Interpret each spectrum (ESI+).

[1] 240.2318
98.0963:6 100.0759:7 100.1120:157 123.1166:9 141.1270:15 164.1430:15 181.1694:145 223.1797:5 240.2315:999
Tentative composition C15H30NO+. Eluted at 85.4 min.
Peak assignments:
- 100.0759 C5H10NO+
- 100.1120 C6H14N+
- 123.1166 C9H15+
- 141.1270 C9H17O+ loss of C6H13N
- 240.2315 C15H30NO+ precursor

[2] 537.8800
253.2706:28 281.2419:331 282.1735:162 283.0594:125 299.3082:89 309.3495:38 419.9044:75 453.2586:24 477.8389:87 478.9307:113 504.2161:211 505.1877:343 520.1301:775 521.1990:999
Likely inorganic or metal-containing ion. A better scan would help confirm this. Eluted at 85.1 min.

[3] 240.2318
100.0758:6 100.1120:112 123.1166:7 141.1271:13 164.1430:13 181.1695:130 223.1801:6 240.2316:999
Tentative composition C15H30NO+. Eluted at 86.5 min.

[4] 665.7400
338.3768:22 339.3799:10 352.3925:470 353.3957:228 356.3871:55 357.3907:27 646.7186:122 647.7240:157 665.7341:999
Likely inorganic or metal-containing ion. A better scan would help confirm this. Eluted at 85.7 min.

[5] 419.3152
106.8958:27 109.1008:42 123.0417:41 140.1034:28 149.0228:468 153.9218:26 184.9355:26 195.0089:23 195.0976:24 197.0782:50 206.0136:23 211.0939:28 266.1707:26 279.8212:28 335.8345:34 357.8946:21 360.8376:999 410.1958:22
Likely formula C26H42O4 ([M+H]+, ion C26H43O4+). Some main peaks are unassigned, so the spectrum may be mixed. Eluted at 86.7 min.

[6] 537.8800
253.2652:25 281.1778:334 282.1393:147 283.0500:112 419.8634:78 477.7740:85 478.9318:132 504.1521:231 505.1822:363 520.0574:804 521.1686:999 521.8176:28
Likely inorganic or metal-containing ion. A better scan would help confirm this. Eluted at 86.2 min.

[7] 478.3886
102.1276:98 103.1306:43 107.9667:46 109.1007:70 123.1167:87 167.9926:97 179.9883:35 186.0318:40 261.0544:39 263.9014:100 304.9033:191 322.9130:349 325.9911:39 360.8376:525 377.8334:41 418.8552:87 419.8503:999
Tentative composition C29H52NO4+. A better scan would help confirm this. Some main peaks are unassigned, so the spectrum may be mixed. Eluted at 84.9 min.

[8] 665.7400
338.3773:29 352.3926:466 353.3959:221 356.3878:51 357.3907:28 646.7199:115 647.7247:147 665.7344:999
Likely inorganic or metal-containing ion. A better scan would help confirm this. Eluted at 86.8 min.

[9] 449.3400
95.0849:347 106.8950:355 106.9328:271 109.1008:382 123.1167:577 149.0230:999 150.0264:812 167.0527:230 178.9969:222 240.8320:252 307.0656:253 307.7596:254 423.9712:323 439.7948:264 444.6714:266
Low-mass fragments fit 123.1167 C9H15+, 109.1008 C8H13+, 95.0849 C7H11+. Formula: undetermined. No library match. Eluted at 85.9 min.

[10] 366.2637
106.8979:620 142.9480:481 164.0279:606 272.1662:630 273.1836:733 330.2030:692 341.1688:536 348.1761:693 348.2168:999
Tentative composition C21H36NO4+. A better scan would help confirm this. Eluted at 85.6 min.

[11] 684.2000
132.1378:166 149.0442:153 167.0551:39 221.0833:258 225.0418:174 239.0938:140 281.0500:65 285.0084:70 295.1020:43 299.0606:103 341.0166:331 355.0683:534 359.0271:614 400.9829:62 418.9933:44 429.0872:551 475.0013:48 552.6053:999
Likely siloxane background ion. Eluted at 85.5 min.

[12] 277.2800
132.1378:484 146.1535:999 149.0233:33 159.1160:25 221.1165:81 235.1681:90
Formula: undetermined. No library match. Eluted at 85.1 min.

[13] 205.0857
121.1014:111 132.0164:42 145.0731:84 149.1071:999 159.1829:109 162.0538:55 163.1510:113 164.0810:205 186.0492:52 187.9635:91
Low-mass fragments fit 121.1014 C9H13+. Formula: undetermined. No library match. Eluted at 87.1 min.

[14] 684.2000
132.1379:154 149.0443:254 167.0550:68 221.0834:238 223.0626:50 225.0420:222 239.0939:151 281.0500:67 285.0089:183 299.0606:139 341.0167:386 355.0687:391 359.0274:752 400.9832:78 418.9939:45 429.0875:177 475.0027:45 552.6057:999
Likely siloxane background ion. Eluted at 86.6 min.

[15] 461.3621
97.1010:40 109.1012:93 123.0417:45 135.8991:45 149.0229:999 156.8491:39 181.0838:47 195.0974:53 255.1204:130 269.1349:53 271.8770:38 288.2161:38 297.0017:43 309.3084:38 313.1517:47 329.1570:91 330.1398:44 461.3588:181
[M+H]+ of C29H48O4; a weak lead is 1-O-decyl 2-O-(9-methyldecyl) benzene-1,2-dicarboxylate, CCCCCCCCCCOC(=O)c1ccccc1C(=O)OCCCCCCCCC(C)C or something close to it. Likely class: Benzene and substituted derivatives. A better scan would help confirm this. Eluted at 85.6 min.
Possible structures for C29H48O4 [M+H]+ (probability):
- 1-O-decyl 2-O-undecyl benzene-1,2-dicarboxylate, CCCCCCCCCCCOC(=O)c1ccccc1C(=O)OCCCCCCCCCC: 0.22
- CCCCCCCCCCCCCCOC(=O)c1ccccc1C(=O)OC(C(C)C)C(C)C: 0.04
- 2-O-heptan-2-yl 1-O-tetradecyl benzene-1,2-dicarboxylate, CCCCCCCCCCCCCCOC(=O)c1ccccc1C(=O)OC(C)CCCCC: 0.03
- 1-O-decyl 2-O-(9-methyldecyl) benzene-1,2-dicarboxylate, CCCCCCCCCCOC(=O)c1ccccc1C(=O)OCCCCCCCCC(C)C: 0.03
- something else: 0.68
Peak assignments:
- 97.1010 C7H13+
- 109.1012 C8H13+
- 149.0229 C8H5O3+
- 461.3588 C29H49O4+ precursor

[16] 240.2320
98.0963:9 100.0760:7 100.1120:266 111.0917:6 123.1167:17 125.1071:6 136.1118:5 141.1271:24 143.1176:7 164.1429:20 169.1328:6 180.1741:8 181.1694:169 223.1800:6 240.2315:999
Tentative composition C15H30NO+. Eluted at 87.6 min.
Peak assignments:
- 100.1120 C6H14N+
- 123.1167 C9H15+
- 141.1271 C9H17O+ loss of C6H13N
- 240.2315 C15H30NO+ precursor

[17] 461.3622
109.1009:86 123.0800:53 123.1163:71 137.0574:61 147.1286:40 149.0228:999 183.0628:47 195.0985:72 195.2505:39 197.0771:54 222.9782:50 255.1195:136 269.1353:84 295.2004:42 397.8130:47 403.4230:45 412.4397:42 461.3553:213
Tentative composition C29H49O4+. A better scan would help confirm this. Eluted at 86.7 min.
Possible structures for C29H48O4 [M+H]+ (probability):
- 1-O-decyl 2-O-undecyl benzene-1,2-dicarboxylate, CCCCCCCCCCCOC(=O)c1ccccc1C(=O)OCCCCCCCCCC: 0.14
- 1-O-decyl 2-O-(9-methyldecyl) benzene-1,2-dicarboxylate, CCCCCCCCCCOC(=O)c1ccccc1C(=O)OCCCCCCCCC(C)C: 0.06
- 2-O-(8-methylnonyl) 1-O-undecyl benzene-1,2-dicarboxylate, CCCCCCCCCCCOC(=O)c1ccccc1C(=O)OCCCCCCCC(C)C: 0.04
- something else: 0.76
Peak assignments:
- 109.1009 C8H13+
- 123.0800 C8H11O+
- 123.1163 C9H15+
- 149.0228 C8H5O3+

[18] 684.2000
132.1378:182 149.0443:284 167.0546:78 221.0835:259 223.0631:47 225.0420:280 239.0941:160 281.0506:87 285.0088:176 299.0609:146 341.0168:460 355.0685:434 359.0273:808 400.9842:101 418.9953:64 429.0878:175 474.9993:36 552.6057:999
Likely siloxane background ion. Eluted at 87.7 min.

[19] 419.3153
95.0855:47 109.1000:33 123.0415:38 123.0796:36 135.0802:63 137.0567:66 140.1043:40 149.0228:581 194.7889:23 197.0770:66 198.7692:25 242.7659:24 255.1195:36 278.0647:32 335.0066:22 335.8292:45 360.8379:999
Likely formula C26H42O4 ([M+H]+, ion C26H43O4+). Eluted at 87.9 min.

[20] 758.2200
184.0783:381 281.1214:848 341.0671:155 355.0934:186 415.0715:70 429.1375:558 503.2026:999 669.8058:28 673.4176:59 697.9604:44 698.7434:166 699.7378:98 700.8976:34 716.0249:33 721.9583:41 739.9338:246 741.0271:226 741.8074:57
Likely siloxane background ion. A better scan would help confirm this. Eluted at 85.7 min.

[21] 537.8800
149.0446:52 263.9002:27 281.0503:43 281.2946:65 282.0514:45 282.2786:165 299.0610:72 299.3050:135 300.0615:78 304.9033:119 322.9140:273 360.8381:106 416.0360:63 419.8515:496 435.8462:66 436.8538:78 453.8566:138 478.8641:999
Likely inorganic or metal-containing ion. Eluted at 87.3 min.

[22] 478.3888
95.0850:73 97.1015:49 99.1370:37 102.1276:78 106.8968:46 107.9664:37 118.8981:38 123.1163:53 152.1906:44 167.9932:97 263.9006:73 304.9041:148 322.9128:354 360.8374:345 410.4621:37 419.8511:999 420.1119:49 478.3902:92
Tentative composition C29H52NO4+. A better scan would help confirm this. Some main peaks are unassigned, so the spectrum may be mixed. Eluted at 87.2 min.

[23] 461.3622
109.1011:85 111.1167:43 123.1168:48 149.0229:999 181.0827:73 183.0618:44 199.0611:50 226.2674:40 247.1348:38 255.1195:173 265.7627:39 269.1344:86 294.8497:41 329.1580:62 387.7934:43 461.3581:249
Tentative composition C29H49O4+. A better scan would help confirm this. Eluted at 87.8 min.
Possible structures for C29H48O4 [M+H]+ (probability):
- 1-O-decyl 2-O-undecyl benzene-1,2-dicarboxylate, CCCCCCCCCCCOC(=O)c1ccccc1C(=O)OCCCCCCCCCC: 0.12
- 1-O-decyl 2-O-(9-methyldecyl) benzene-1,2-dicarboxylate, CCCCCCCCCCOC(=O)c1ccccc1C(=O)OCCCCCCCCC(C)C: 0.06
- 2-O-(8-methylnonyl) 1-O-undecyl benzene-1,2-dicarboxylate, CCCCCCCCCCCOC(=O)c1ccccc1C(=O)OCCCCCCCC(C)C: 0.04
- 2-O-hexan-3-yl 1-O-pentadecyl benzene-1,2-dicarboxylate, CCCCCCCCCCCCCCCOC(=O)c1ccccc1C(=O)OC(CC)CCC: 0.03
- 1-O-octyl 2-O-tridecyl benzene-1,2-dicarboxylate, CCCCCCCCCCCCCOC(=O)c1ccccc1C(=O)OCCCCCCCC: 0.03
- something else: 0.72
Peak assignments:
- 109.1011 C8H13+
- 111.1167 C8H15+
- 123.1168 C9H15+
- 149.0229 C8H5O3+
- 461.3581 C29H49O4+ precursor

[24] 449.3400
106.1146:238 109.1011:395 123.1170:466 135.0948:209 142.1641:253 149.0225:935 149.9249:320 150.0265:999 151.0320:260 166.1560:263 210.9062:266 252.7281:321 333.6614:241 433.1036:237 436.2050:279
Low-mass fragments fit 123.1170 C9H15+, 109.1011 C8H13+. Formula: undetermined. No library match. Eluted at 88.1 min.

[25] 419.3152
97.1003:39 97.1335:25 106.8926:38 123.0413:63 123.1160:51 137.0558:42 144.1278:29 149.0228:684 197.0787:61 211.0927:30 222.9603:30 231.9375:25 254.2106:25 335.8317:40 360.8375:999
Likely formula C26H42O4 ([M+H]+, ion C26H43O4+). Eluted at 85.6 min.

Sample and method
Species: Homo sapiens
Instrument: LTQ Orbitrap Velos
Study design: Lipidomics of primary human lung fibroblasts infected with recombinant MERS coronavirus (icMERS-CoV) or mock-infected, sampled over a 0 to 48 h time course. The design aims to capture host lipid responses to infection.
Sample: method: lipidomics LC-MS/MS, HSST3 column, positive mode; material: primary lung fibroblasts; time: 24 h; treatment: icMERS-CoV infection
Study: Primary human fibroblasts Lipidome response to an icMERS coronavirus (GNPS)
